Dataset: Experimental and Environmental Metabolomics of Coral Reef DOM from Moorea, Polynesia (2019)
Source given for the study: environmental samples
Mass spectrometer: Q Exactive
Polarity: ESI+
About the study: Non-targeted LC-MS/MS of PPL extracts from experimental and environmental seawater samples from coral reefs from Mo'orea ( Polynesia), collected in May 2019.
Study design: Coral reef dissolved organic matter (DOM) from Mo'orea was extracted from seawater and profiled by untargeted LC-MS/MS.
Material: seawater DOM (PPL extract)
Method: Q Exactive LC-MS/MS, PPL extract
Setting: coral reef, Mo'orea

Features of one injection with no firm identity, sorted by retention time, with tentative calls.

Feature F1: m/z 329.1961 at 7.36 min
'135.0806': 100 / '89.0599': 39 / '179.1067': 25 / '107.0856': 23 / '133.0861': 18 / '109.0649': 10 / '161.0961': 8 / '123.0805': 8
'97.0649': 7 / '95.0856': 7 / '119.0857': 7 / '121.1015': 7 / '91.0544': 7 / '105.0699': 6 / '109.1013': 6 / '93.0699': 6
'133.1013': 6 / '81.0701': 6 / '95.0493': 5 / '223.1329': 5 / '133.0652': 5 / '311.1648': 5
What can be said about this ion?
[M+H]+ of C17H28O6; a weak lead is Cc1ccc(OCCOCCOCCOCCOCCO)cc1 or something close to it.
Assigned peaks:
  81.0701 C6H9+
  89.0599 C4H9O2+
  91.0544 C7H7+
  93.0699 C7H9+
  95.0493 C6H7O+
  95.0856 C7H11+
  97.0649 C6H9O+
  105.0699 C8H9+
  107.0856 C8H11+
  109.0649 C7H9O+
  109.1013 C8H13+
  119.0857 C9H11+
  121.1015 C9H13+
  123.0805 C8H11O+
  133.0652 C9H9O+
  133.0861 C6H13O3+
  133.1013 C10H13+
  135.0806 C9H11O+
  161.0961 C11H13O+
  179.1067 C11H15O2+
  223.1329 C13H19O3+

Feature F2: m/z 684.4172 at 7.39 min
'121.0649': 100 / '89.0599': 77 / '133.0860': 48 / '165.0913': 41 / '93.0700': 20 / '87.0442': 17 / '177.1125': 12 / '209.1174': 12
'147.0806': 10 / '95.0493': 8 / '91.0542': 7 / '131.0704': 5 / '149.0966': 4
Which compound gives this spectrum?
Tentatively OCCOCCOCCOCCOCCOCCOCCOCCOCCOCCOCCOCCOCCOc1ccccc1 (C32H58O14, [M+NH4]+).
Assigned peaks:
  87.0442 C4H7O2+
  89.0599 C4H9O2+
  91.0542 C7H7+
  93.0700 C7H9+
  95.0493 C6H7O+
  121.0649 C8H9O+
  131.0704 C6H11O3+
  133.0860 C6H13O3+
  147.0806 C10H11O+
  149.0966 C10H13O+
  165.0913 C10H13O2+
  177.1125 C8H17O4+
  209.1174 C12H17O3+
Structure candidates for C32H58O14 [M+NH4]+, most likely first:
  OCCOCCOCCOCCOCCOCCOCCOCCOCCOCCOCCOCCOCCOc1ccccc1, p=0.61
  not listed, p=0.39

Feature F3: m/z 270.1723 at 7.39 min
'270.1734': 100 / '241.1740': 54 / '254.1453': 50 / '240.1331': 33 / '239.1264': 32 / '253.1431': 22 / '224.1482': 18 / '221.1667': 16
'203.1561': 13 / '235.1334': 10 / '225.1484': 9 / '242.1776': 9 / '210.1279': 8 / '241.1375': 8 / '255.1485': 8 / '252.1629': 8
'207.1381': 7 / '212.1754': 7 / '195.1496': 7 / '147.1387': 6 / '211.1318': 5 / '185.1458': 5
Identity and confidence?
Neutral losses: H2O to 252.1629. Small ions: 147.1387 C8H19O2+.

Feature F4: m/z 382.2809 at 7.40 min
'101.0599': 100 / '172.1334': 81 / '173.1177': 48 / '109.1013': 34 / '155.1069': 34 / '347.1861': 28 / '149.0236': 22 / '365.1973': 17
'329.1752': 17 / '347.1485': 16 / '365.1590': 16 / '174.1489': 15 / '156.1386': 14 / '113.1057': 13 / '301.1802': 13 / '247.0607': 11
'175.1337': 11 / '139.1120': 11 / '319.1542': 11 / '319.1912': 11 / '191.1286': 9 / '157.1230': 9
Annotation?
Best ion formula, uncertain: C18H40NO7+. This spectrum alone may not be enough to confirm it.
Assigned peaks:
  101.0599 C5H9O2+
  109.1013 C8H13+
  139.1120 C9H15O+
  155.1069 C9H15O2+
  156.1386 C9H18NO+
  157.1230 C9H17O2+
  172.1334 C9H18NO2+
  173.1177 C9H17O3+
  174.1489 C9H20NO2+
  175.1337 C9H19O3+
  191.1286 C9H19O4+

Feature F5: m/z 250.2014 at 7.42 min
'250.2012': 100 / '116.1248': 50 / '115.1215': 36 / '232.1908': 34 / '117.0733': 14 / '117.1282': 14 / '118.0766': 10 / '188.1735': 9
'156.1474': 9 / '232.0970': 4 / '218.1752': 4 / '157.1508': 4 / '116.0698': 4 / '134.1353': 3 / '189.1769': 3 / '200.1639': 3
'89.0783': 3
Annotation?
Best ion formula, uncertain: C12H28NO4+. This ion alone may not settle the call.

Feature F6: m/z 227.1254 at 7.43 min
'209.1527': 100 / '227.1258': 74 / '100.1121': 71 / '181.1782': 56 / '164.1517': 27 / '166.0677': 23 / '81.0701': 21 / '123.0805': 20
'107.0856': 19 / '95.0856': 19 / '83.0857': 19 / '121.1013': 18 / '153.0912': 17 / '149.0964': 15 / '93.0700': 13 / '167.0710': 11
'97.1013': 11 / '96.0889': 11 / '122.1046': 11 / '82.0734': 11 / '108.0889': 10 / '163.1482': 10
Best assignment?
Likely formula C10H20O4 ([M+Na]+, ion C10H20NaO4+). Much of the strong signal is not assigned to this ion.

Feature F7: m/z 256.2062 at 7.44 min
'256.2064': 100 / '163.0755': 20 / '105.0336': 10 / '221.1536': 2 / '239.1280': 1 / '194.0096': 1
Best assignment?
Best ion formula, uncertain: C18H26N+. Possibly formed in the source.

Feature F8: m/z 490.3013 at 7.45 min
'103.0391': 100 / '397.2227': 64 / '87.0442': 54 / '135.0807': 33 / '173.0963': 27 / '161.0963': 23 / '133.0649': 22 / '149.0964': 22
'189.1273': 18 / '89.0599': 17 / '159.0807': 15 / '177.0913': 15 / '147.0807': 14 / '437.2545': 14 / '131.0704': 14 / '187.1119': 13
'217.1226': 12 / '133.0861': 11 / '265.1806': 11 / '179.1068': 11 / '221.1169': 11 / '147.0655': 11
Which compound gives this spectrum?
Likely formula C24H40O9 ([M+NH4]+, ion C24H44NO9+).
Assigned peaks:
  87.0442 C4H7O2+
  89.0599 C4H9O2+
  103.0391 C4H7O3+
  131.0704 C6H11O3+
  133.0649 C9H9O+
  133.0861 C6H13O3+
  135.0807 C9H11O+
  147.0655 C6H11O4+
  147.0807 C10H11O+
  149.0964 C10H13O+
  159.0807 C11H11O+
  161.0963 C11H13O+
  173.0963 C12H13O+
  177.0913 C11H13O2+
  179.1068 C11H15O2+
  187.1119 C13H15O+
  189.1273 C13H17O+
  217.1226 C14H17O2+
  221.1169 C13H17O3+
  265.1806 C16H25O3+
  397.2227 C21H33O7+ (loss of C3H11NO2)
  437.2545 C24H37O7+ (loss of 2 H2O + NH3)

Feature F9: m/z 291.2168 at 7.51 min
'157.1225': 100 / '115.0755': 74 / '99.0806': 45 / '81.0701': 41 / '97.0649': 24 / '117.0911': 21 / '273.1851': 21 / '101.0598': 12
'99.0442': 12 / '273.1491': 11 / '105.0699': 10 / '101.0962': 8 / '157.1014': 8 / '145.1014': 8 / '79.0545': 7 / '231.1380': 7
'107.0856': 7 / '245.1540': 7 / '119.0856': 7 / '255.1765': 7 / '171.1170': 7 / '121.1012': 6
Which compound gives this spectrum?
Likely formula C15H30O5 ([M+H]+, ion C15H31O5+).
Assigned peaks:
  79.0545 C6H7+
  81.0701 C6H9+
  97.0649 C6H9O+
  99.0442 C5H7O2+
  99.0806 C6H11O+
  101.0598 C5H9O2+
  101.0962 C6H13O+
  105.0699 C8H9+
  107.0856 C8H11+
  115.0755 C6H11O2+
  117.0911 C6H13O2+
  119.0856 C9H11+
  121.1012 C9H13+
  145.1014 C11H13+
  157.1014 C12H13+
  157.1225 C9H17O2+

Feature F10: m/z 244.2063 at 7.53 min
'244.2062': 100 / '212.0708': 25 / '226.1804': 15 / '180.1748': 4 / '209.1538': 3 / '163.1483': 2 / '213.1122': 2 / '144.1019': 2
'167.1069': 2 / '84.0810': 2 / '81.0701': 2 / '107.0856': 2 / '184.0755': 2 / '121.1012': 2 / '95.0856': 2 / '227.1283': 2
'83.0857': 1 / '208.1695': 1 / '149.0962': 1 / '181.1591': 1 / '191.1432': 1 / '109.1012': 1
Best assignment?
Small ions: 163.1483 C12H19+, 121.1012 C9H13+, 107.0856 C8H11+, 95.0856 C7H11+, 84.0810 C5H10N+, 83.0857 C6H11+, 81.0701 C6H9+.

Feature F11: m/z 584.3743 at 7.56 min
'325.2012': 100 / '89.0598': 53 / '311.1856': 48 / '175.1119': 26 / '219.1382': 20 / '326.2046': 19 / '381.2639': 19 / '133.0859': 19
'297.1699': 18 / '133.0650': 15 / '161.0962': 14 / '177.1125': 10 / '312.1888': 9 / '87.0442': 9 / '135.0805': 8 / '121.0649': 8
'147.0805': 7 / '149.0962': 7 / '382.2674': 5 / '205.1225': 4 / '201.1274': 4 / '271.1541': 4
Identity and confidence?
Small ions: 149.0962 C10H13O+, 135.0805 C9H11O+, 133.0859 C6H13O3+, 121.0649 C8H9O+, 89.0598 C4H9O2+, 87.0442 C4H7O2+.

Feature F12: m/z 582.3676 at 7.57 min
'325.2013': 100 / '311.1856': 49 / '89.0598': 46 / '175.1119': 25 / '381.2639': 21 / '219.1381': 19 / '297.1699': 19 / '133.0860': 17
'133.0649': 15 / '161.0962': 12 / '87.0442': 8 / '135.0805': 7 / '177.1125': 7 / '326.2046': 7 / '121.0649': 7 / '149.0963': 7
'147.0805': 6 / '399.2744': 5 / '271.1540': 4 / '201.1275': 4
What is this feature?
Small ions: 149.0963 C10H13O+, 135.0805 C9H11O+, 133.0860 C6H13O3+, 121.0649 C8H9O+, 89.0598 C4H9O2+, 87.0442 C4H7O2+.

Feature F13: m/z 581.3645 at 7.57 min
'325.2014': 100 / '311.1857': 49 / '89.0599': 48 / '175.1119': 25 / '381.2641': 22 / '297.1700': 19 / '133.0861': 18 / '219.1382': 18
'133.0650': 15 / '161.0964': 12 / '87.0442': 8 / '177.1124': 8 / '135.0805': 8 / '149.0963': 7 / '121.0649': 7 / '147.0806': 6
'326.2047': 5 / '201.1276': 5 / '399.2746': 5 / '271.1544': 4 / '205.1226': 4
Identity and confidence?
Small ions: 149.0963 C10H13O+, 135.0805 C9H11O+, 133.0861 C6H13O3+, 121.0649 C8H9O+, 89.0599 C4H9O2+, 87.0442 C4H7O2+.

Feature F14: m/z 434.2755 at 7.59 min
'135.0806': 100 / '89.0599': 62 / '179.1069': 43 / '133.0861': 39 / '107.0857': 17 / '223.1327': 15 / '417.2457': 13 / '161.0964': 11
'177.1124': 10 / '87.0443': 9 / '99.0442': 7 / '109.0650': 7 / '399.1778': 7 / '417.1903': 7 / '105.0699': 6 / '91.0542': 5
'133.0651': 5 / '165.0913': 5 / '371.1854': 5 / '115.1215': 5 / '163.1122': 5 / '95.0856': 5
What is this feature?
Likely formula C21H36O8 ([M+NH4]+, ion C21H40NO8+).
Assigned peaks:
  87.0443 C4H7O2+
  89.0599 C4H9O2+
  91.0542 C7H7+
  95.0856 C7H11+
  99.0442 C5H7O2+
  105.0699 C8H9+
  107.0857 C8H11+
  109.0650 C7H9O+
  133.0651 C9H9O+
  133.0861 C6H13O3+
  135.0806 C9H11O+
  161.0964 C11H13O+
  163.1122 C11H15O+
  165.0913 C10H13O2+
  177.1124 C8H17O4+
  179.1069 C11H15O2+
  223.1327 C13H19O3+

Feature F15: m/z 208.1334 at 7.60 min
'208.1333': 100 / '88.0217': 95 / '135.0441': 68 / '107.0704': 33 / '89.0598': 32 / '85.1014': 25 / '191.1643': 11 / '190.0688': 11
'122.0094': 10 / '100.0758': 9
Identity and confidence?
Ion formula C12H18NO2+; adduct and structure open.

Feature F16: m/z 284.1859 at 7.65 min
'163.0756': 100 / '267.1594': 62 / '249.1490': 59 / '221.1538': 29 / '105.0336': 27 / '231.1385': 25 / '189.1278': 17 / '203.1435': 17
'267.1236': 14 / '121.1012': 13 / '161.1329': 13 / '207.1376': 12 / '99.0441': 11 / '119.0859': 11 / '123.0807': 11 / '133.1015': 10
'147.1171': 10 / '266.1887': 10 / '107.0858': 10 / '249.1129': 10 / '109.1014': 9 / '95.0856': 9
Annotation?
Likely formula C15H22O4 ([M+NH4]+, ion C15H26NO4+).
Assigned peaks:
  95.0856 C7H11+
  99.0441 C5H7O2+
  105.0336 C7H5O+
  107.0858 C8H11+
  109.1014 C8H13+
  119.0859 C9H11+
  121.1012 C9H13+
  123.0807 C8H11O+
  133.1015 C10H13+
  147.1171 C11H15+
  161.1329 C12H17+
  189.1278 C13H17O+ (loss of C2H9NO3)
  203.1435 C14H19O+ (loss of CH7NO3)
  207.1376 C13H19O2+ (loss of C2H7NO2)
  221.1538 C14H21O2+ (loss of CH5NO2)
  231.1385 C15H19O2+ (loss of 2 H2O + NH3)
  249.1490 C15H21O3+ (loss of H2O + NH3)
  267.1594 C15H23O4+ (loss of NH3)

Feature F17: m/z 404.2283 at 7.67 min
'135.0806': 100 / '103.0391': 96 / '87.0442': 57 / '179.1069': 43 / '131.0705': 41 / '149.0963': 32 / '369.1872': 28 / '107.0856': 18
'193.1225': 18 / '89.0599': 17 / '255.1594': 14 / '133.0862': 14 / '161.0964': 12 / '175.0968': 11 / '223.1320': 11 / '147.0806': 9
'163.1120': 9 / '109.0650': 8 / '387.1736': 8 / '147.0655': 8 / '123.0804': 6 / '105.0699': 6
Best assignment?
Likely formula C19H30O8 ([M+NH4]+, ion C19H34NO8+).
Assigned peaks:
  87.0442 C4H7O2+
  89.0599 C4H9O2+
  103.0391 C4H7O3+
  105.0699 C8H9+
  107.0856 C8H11+
  109.0650 C7H9O+
  123.0804 C8H11O+
  131.0705 C6H11O3+
  133.0862 C6H13O3+
  135.0806 C9H11O+
  147.0655 C6H11O4+
  147.0806 C10H11O+
  149.0963 C10H13O+
  161.0964 C11H13O+
  163.1120 C11H15O+
  175.0968 C8H15O4+
  179.1069 C11H15O2+
  193.1225 C12H17O2+
  255.1594 C14H23O4+

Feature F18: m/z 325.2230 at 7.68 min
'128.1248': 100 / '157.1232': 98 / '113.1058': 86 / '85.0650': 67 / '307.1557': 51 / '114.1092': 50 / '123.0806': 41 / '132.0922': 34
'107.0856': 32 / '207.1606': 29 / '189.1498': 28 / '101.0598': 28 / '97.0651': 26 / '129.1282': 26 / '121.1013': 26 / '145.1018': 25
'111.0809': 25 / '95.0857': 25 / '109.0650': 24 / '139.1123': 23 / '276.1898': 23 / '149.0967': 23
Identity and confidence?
Best ion formula, uncertain: C15H33O7+. This spectrum alone may not be enough to confirm it.

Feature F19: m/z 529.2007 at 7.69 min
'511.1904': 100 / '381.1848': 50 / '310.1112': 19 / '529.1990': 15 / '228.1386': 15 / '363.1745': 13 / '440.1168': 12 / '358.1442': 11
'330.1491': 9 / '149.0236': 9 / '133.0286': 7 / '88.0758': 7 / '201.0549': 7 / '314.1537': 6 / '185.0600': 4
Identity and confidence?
Best ion formula, uncertain: C27H33N2O7S+.
Assigned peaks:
  88.0758 C4H10NO+
  133.0286 C8H5O2+
  149.0236 C8H5O3+
  228.1386 C15H18NO+
  310.1112 C15H20NO4S+
  314.1537 C22H20NO+
  330.1491 C22H20NO2+
  358.1442 C23H20NO3+
  363.1745 C19H27N2O3S+
  381.1848 C19H29N2O4S+
  440.1168 C23H22NO6S+ (loss of C4H11NO)
  511.1904 C27H31N2O6S+ (loss of H2O)
  529.1990 precursor
Structure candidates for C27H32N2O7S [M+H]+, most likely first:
  O=S(=O)([O-])c1cccc(C(=C2C=CC(=[N+](CCO)CCO)C=C2)c2ccc(N(CCO)CCO)cc2)c1, p=0.12
  not listed, p=0.88

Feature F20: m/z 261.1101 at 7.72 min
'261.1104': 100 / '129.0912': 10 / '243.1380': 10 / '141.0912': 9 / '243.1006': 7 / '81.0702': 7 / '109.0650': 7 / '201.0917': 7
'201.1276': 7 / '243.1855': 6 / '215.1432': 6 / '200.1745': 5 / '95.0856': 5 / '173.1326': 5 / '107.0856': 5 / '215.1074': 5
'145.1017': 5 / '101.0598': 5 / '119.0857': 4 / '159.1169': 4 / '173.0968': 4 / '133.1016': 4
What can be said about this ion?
Likely formula C13H18O4 ([M+Na]+, ion C13H18NaO4+). A better scan would help confirm this.
Assigned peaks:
  81.0702 C6H9+
  95.0856 C7H11+
  101.0598 C5H9O2+
  107.0856 C8H11+
  109.0650 C7H9O+
  119.0857 C9H11+
  129.0912 C7H13O2+
  133.1016 C10H13+
  141.0912 C8H13O2+
  145.1017 C11H13+
  159.1169 C12H15+
  173.0968 C12H13O+ (loss of CH5NaO3)
  201.0917 C13H13O2+ (loss of H5NaO2)
  261.1104 precursor

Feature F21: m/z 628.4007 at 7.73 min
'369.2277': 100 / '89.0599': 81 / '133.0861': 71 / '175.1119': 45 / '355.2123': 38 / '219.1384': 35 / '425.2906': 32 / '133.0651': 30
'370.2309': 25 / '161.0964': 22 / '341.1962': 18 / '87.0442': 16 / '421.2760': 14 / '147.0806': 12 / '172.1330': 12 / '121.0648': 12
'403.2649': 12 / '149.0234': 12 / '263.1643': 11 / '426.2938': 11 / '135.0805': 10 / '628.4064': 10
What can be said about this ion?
Small ions: 135.0805 C9H11O+, 133.0861 C6H13O3+, 121.0648 C8H9O+, 89.0599 C4H9O2+, 87.0442 C4H7O2+.

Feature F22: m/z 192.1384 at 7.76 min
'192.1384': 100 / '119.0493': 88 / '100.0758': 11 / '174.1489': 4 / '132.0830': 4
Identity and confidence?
Tentatively DEET, CCN(CC)C(=O)c1cccc(C)c1 (C12H17NO, [M+H]+).
Assigned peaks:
  100.0758 C5H10NO+ (loss of C7H8)
  119.0493 C8H7O+ (loss of C4H11N)
  192.1384 precursor
Structure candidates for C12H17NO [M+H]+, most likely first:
  DEET, CCN(CC)C(=O)c1cccc(C)c1, p=0.58
  N,N-diethyl-4-methylbenzamide, CCN(CC)C(=O)c1ccc(C)cc1, p=0.06
  N,N-diethyl-2-methylbenzamide, CCN(CC)C(=O)c1ccccc1C, p=0.04
  not listed, p=0.32
